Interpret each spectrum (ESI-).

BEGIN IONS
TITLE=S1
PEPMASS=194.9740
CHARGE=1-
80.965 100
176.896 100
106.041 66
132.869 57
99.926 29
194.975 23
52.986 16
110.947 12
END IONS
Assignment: Reads as inorganic or metal-containing ion. Estimated probability 0.80. The spectrum may be mixed. Observed at 202 s. Energy setting: 77.

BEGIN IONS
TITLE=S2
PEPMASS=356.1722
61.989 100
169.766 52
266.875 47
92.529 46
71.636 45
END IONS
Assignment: Tentative composition C17H26NO7-. This scan alone may not settle the call. Much of the strong signal is not assigned to this ion. Observed at 206 s. Energy setting: 77.

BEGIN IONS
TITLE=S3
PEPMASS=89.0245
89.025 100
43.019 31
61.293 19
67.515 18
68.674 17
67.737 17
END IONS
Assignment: Ion formula C3H5O3-; adduct and structure open. This scan alone may not settle the call. Observed at 203 s. Energy setting: 77.

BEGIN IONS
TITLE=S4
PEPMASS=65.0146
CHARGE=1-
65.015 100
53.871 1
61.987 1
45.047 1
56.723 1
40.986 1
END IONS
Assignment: Ion formula C3HN2-; adduct and structure open. Observed at 205 s. Energy setting: 77.

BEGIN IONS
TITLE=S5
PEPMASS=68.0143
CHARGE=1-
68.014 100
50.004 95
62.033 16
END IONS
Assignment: Likely formula C3H3NO ([M-H]-, ion C3H2NO-). This scan alone may not settle the call. Estimated probability 0.84. Observed at 206 s. Energy setting: 77.
Annotated peaks: 50.004 = C3N- (loss of H2O); 68.014 = precursor

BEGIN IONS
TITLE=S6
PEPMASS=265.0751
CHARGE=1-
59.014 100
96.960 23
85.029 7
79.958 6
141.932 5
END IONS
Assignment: Likely formula C10H18O6S ([M-H]-, ion C10H17O6S-). This scan alone may not settle the call. Estimated probability 0.73. Observed at 207 s. Energy setting: 77.
Annotated peaks: 59.014 = C2H3O2-; 85.029 = C4H5O2-; 96.960 = HO4S-

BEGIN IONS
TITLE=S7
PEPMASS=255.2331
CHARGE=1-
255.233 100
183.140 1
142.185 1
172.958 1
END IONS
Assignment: Ion formula C16H31O2-; adduct and structure open. This scan alone may not settle the call. Observed at 205 s. Energy setting: 77.

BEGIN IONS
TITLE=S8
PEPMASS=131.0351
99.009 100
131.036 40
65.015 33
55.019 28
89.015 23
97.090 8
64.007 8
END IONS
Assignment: Ion formula C5H7O4-; adduct and structure open. This scan alone may not settle the call. Estimated probability 0.97. Observed at 203 s. Energy setting: 77.
Annotated peaks: 55.019 = C3H3O- (loss of C2H4O3); 99.009 = C4H3O3- (loss of CH4O); 131.036 = precursor

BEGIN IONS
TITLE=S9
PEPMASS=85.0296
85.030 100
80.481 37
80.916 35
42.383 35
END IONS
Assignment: Tentative composition C4H5O2-. This scan alone may not settle the call. Much of the strong signal is not assigned to this ion. Observed at 202 s. Energy setting: 77.

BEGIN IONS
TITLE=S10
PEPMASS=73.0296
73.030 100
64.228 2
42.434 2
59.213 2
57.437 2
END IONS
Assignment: Ion formula C3H5O2-; adduct and structure open. This scan alone may not settle the call. Observed at 207 s. Energy setting: 77.

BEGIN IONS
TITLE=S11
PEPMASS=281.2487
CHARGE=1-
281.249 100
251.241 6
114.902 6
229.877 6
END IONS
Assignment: Ion formula C18H33O2-; adduct and structure open. Possibly formed in the source. Observed at 206 s. Energy setting: 77.

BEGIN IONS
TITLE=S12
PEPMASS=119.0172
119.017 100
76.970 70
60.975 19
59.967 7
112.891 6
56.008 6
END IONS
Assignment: Precursor loses C3H6 to 76.970. Observed at 204 s. Energy setting: 77.

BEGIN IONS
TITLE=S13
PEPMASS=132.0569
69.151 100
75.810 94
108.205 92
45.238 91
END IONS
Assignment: Ion formula C7H6N3-; adduct and structure open. This scan alone may not settle the call. Much of the strong signal is not assigned to this ion. Observed at 204 s. Energy setting: 77.

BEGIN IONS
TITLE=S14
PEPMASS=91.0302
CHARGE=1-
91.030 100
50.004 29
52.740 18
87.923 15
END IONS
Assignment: Ion formula C5H3N2-; adduct and structure open. This scan alone may not settle the call. Observed at 204 s. Energy setting: 77.

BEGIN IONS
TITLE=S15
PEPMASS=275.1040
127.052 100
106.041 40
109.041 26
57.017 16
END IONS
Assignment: Tentative composition C14H15N2O4-. Class: Carboxylic acids and derivatives. Estimated probability 0.81. Observed at 206 s. Energy setting: 77.
Annotated peaks: 109.041 = C5H5N2O-; 127.052 = C5H7N2O2-

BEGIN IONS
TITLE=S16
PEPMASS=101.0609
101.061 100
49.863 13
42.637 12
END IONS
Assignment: Ion formula C5H9O2-; adduct and structure open. This scan alone may not settle the call. Observed at 206 s. Energy setting: 77.

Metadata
Organism: Escherichia coli
MS platform: Thermo Orbitrap Exploris 240
Run details: treatment: untreated growth control; material: bacterial cell pellet; time: 0 h; strain: clinical isolate
Study: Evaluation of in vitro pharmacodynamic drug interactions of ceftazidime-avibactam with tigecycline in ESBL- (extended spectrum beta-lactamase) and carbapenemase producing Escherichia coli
